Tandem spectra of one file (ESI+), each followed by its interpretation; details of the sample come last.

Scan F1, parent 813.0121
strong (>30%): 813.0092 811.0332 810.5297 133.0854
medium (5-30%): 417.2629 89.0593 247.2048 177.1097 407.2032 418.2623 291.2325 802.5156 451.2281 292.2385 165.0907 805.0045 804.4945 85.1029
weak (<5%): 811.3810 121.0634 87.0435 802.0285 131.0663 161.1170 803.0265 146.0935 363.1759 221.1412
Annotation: Low-mass fragments fit 161.1170 C8H17O3+, 133.0854 C6H13O3+, 89.0593 C4H9O2+, 87.0435 C4H7O2+. Often a marker: 133.0854 (polyethylene glycol unit), 89.0593 (polyethylene glycol unit); isomers are possible. Observed at 367 s.

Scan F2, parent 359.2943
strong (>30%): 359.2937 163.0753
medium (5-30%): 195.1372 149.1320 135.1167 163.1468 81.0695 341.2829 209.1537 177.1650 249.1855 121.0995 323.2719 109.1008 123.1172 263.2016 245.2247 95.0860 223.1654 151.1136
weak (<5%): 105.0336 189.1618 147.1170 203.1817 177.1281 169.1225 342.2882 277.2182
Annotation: Main product ions: 195.1372 C12H19O2+, 163.1468 C12H19+, 163.0753 C10H11O2+, 149.1320 C11H17+, 135.1167 C10H15+, 81.0695 C6H9+. Tentatively Lithocholic acid, CC(CCC(=O)O)C1CCC2C3CCC4CC(O)CCC4(C)C3CCC12C (C24H40O3, [M+H-H2O]+). Likely class: Steroids and steroid derivatives. Confidence 0.52. Observed at 370 s.
Structure candidates for C24H40O3 [M+H-H2O]+, most likely first: 0.52 Lithocholic acid, CC(CCC(=O)O)C1CCC2C3CCC4CC(O)CCC4(C)C3CCC12C; 0.04 CC(CCC(=O)O)C1CCC2C3CCC4(O)CCCCC4(C)C3CCC12C; 0.04 CC(CCC(=O)O)C1CCC2C3CCC4CCCC(O)C4(C)C3CCC12C; 0.40 not listed

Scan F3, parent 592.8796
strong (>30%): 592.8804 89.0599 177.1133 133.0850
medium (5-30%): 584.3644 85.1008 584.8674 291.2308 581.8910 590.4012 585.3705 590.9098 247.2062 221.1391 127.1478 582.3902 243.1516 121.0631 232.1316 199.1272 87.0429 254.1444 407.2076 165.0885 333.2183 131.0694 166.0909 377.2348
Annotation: Low-mass fragments fit 127.1478 C9H19+, 89.0599 C4H9O2+, 85.1008 C6H13+. Often a marker: 89.0599 (polyethylene glycol unit); isomers are possible. Observed at 371 s.

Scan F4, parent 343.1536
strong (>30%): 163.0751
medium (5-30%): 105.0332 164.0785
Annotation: Peaks explained: 163.0751 C10H11O2+, 105.0332 C7H5O+. [M+H]+ of C20H22O5; probably Di(propylene glycol) dibenzoate, CC(COCC(C)OC(=O)c1ccccc1)OC(=O)c1ccccc1 or a near isomer. Likely class: Benzene and substituted derivatives. Confidence 0.84. Observed at 359 s.
Structure candidates for C20H22O5 [M+H]+, most likely first: 0.34 Di(propylene glycol) dibenzoate, CC(COCC(C)OC(=O)c1ccccc1)OC(=O)c1ccccc1; 0.11 2-(2-benzoyloxypropoxy)propyl benzoate, CC(COC(=O)c1ccccc1)OCC(C)OC(=O)c1ccccc1; 0.10 3-(3-benzoyloxypropoxy)propyl benzoate, O=C(OCCCOCCCOC(=O)c1ccccc1)c1ccccc1; 0.09 2-(1-benzoyloxypropan-2-yloxy)propyl benzoate, CC(COC(=O)c1ccccc1)OC(C)COC(=O)c1ccccc1; 0.36 not listed

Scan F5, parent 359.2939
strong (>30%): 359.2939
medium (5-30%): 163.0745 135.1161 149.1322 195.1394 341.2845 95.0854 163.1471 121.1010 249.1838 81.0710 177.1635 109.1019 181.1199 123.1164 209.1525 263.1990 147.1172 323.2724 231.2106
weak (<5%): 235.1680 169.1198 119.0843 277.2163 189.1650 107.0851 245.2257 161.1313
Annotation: Peaks explained: 163.1471 C12H19+, 163.0745 C10H11O2+, 149.1322 C11H17+, 135.1161 C10H15+, 121.1010 C9H13+, 95.0854 C7H11+. Tentatively Lithocholic acid, CC(CCC(=O)O)C1CCC2C3CCC4CC(O)CCC4(C)C3CCC12C (C24H40O3, [M+H-H2O]+). Confidence 0.52. Observed at 369 s.
Structure candidates for C24H40O3 [M+H-H2O]+, most likely first: 0.52 Lithocholic acid, CC(CCC(=O)O)C1CCC2C3CCC4CC(O)CCC4(C)C3CCC12C; 0.04 CC(CCC(=O)O)C1CCC2C3CCC4(O)CCCCC4(C)C3CCC12C; 0.04 CC(CCC(=O)O)C1CCC2C3CCC4CCCC(O)C4(C)C3CCC12C; 0.40 not listed

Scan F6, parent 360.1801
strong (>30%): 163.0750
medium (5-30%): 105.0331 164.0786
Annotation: Fragments: 163.0750 C10H11O2+, 105.0331 C7H5O+. Tentatively Di(propylene glycol) dibenzoate, CC(COCC(C)OC(=O)c1ccccc1)OC(=O)c1ccccc1 (C20H22O5, [M+NH4]+). Likely class: Benzene and substituted derivatives. Confidence 0.51. Observed at 362 s.
Structure candidates for C20H22O5 [M+NH4]+, most likely first: 0.51 Di(propylene glycol) dibenzoate, CC(COCC(C)OC(=O)c1ccccc1)OC(=O)c1ccccc1; 0.14 2-(2-benzoyloxypropoxy)propyl benzoate, CC(COC(=O)c1ccccc1)OCC(C)OC(=O)c1ccccc1; 0.06 2-(1-benzoyloxypropan-2-yloxy)propyl benzoate, CC(COC(=O)c1ccccc1)OC(C)COC(=O)c1ccccc1; 0.04 3-(3-benzoyloxypropoxy)propyl benzoate, O=C(OCCCOCCCOC(=O)c1ccccc1)c1ccccc1; 0.25 not listed

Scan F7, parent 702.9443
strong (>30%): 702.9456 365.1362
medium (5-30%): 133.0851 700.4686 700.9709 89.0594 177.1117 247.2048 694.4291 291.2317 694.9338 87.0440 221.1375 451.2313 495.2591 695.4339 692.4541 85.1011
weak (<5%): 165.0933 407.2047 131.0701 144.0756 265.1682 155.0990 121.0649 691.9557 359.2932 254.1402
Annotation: Low-mass fragments fit 144.0756 C5H10N3O2+, 131.0701 C6H11O3+, 89.0594 C4H9O2+, 87.0440 C4H7O2+, 85.1011 C6H13+. Often a marker: 89.0594 (polyethylene glycol unit); isomers are possible. Observed at 369 s.

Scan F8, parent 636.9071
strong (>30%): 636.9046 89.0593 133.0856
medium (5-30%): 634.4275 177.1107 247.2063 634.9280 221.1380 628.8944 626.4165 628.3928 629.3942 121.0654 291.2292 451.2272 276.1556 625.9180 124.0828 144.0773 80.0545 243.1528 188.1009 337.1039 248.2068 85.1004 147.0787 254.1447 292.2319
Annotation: Low-mass fragments fit 133.0856 C6H13O3+, 89.0593 C4H9O2+, 85.1004 C6H13+. Often a marker: 133.0856 (polyethylene glycol unit), 89.0593 (polyethylene glycol unit); isomers are possible. Observed at 371 s.

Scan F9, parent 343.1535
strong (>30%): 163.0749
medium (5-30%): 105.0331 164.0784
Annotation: Fragment formulas: 163.0749 C10H11O2+, 105.0331 C7H5O+. [M+H]+ of C20H22O5; probably Di(propylene glycol) dibenzoate, CC(COCC(C)OC(=O)c1ccccc1)OC(=O)c1ccccc1 or a near isomer. Likely class: Benzene and substituted derivatives. Confidence 0.84. Observed at 357 s.
Structure candidates for C20H22O5 [M+H]+, most likely first: 0.34 Di(propylene glycol) dibenzoate, CC(COCC(C)OC(=O)c1ccccc1)OC(=O)c1ccccc1; 0.11 2-(2-benzoyloxypropoxy)propyl benzoate, CC(COC(=O)c1ccccc1)OCC(C)OC(=O)c1ccccc1; 0.10 3-(3-benzoyloxypropoxy)propyl benzoate, O=C(OCCCOCCCOC(=O)c1ccccc1)c1ccccc1; 0.09 2-(1-benzoyloxypropan-2-yloxy)propyl benzoate, CC(COC(=O)c1ccccc1)OC(C)COC(=O)c1ccccc1; 0.36 not listed

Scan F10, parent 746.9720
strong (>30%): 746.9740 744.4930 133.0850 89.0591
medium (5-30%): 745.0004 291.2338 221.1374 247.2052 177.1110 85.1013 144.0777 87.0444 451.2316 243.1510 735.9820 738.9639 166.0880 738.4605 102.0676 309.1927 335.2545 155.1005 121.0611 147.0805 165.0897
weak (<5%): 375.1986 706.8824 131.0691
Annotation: Low-mass fragments fit 89.0591 C4H9O2+, 87.0444 C4H7O2+, 85.1013 C6H13+. Often a marker: 89.0591 (polyethylene glycol unit); isomers are possible. Observed at 367 s.

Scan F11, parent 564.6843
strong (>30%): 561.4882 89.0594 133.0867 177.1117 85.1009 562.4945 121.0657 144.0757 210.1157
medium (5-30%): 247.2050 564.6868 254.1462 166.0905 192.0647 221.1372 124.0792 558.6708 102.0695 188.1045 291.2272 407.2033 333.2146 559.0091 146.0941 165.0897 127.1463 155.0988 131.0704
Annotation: Low-mass fragments fit 144.0757 C5H10N3O2+, 131.0704 C6H11O3+, 89.0594 C4H9O2+, 85.1009 C6H13+. Often a marker: 89.0594 (polyethylene glycol unit); isomers are possible. Observed at 365 s.

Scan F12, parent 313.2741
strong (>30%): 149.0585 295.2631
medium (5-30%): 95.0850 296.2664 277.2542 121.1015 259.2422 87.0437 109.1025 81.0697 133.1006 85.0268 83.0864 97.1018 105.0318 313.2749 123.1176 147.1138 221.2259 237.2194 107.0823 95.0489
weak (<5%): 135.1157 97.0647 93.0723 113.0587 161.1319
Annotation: Assigned ions: 295.2631 C19H35O2+, 259.2422 C19H31+, 121.1015 C9H13+, 95.0850 C7H11+, 87.0437 C4H7O2+, 81.0697 C6H9+. The ion is C19H37O3+. Observed at 363 s.

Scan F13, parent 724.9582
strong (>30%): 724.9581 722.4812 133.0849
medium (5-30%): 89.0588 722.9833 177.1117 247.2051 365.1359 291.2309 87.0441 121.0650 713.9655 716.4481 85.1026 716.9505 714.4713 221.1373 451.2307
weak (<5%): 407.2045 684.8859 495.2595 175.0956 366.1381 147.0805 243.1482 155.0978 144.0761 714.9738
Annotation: Low-mass fragments fit 144.0761 C5H10N3O2+, 121.0650 C8H9O+, 89.0588 C4H9O2+, 87.0441 C4H7O2+. Often a marker: 89.0588 (polyethylene glycol unit); isomers are possible. Observed at 367 s.

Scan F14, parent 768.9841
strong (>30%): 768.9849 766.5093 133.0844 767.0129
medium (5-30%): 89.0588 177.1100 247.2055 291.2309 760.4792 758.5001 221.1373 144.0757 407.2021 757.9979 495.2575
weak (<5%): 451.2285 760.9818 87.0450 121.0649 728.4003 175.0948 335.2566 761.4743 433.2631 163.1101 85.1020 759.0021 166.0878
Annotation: Low-mass fragments fit 144.0757 C5H10N3O2+, 121.0649 C8H9O+, 89.0588 C4H9O2+. Often a marker: 89.0588 (polyethylene glycol unit); isomers are possible. Observed at 368 s.

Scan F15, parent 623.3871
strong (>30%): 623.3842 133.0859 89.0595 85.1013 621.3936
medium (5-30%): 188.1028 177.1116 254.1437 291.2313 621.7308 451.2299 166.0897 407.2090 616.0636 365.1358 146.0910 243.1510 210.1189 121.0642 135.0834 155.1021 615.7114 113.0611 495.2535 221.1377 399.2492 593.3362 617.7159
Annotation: Low-mass fragments fit 146.0910 C5H12N3O2+, 133.0859 C6H13O3+, 89.0595 C4H9O2+, 85.1013 C6H13+. Often a marker: 133.0859 (polyethylene glycol unit), 89.0595 (polyethylene glycol unit); isomers are possible. Observed at 365 s.

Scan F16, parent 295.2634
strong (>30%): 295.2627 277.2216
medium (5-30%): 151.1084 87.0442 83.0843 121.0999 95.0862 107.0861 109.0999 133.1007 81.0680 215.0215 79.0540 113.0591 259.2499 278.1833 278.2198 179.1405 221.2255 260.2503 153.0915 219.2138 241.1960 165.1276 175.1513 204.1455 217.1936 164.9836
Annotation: Fragment formulas: 121.0999 C9H13+, 87.0442 C4H7O2+, 83.0843 C6H11+. Ion formula probably C19H35O2+. Observed at 363 s.

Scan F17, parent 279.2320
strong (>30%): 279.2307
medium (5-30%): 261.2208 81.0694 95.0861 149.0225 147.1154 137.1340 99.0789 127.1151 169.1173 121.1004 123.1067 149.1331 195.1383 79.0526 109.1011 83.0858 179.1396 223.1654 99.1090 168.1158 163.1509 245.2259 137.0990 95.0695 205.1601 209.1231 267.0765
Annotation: Assigned ions: 261.2208 C18H29O+, 195.1383 C12H19O2+, 147.1154 C11H15+, 121.1004 C9H13+, 95.0861 C7H11+, 81.0694 C6H9+. The ion is C18H31O2+. Observed at 374 s.

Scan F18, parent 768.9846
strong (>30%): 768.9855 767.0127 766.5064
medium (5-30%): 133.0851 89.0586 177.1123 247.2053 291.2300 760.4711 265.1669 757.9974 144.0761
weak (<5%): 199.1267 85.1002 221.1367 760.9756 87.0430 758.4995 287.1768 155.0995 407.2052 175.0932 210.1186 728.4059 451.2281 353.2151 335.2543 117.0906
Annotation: Low-mass fragments fit 144.0761 C5H10N3O2+, 117.0906 C6H13O2+, 89.0586 C4H9O2+, 87.0430 C4H7O2+, 85.1002 C6H13+. Often a marker: 89.0586 (polyethylene glycol unit); isomers are possible. Observed at 366 s.

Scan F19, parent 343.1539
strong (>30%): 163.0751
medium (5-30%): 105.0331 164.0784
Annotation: [M+H]+ of C20H22O5; probably Di(propylene glycol) dibenzoate, CC(COCC(C)OC(=O)c1ccccc1)OC(=O)c1ccccc1 or a near isomer. Likely class: Benzene and substituted derivatives. Confidence 0.84. Observed at 358 s.
Structure candidates for C20H22O5 [M+H]+, most likely first: 0.34 Di(propylene glycol) dibenzoate, CC(COCC(C)OC(=O)c1ccccc1)OC(=O)c1ccccc1; 0.11 2-(2-benzoyloxypropoxy)propyl benzoate, CC(COC(=O)c1ccccc1)OCC(C)OC(=O)c1ccccc1; 0.10 3-(3-benzoyloxypropoxy)propyl benzoate, O=C(OCCCOCCCOC(=O)c1ccccc1)c1ccccc1; 0.09 2-(1-benzoyloxypropan-2-yloxy)propyl benzoate, CC(COC(=O)c1ccccc1)OC(C)COC(=O)c1ccccc1; 0.36 not listed

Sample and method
Organism or sample type: Homo sapiens
Mass spectrometer: maXis
Material: feces
Data set: Danone fermentation study
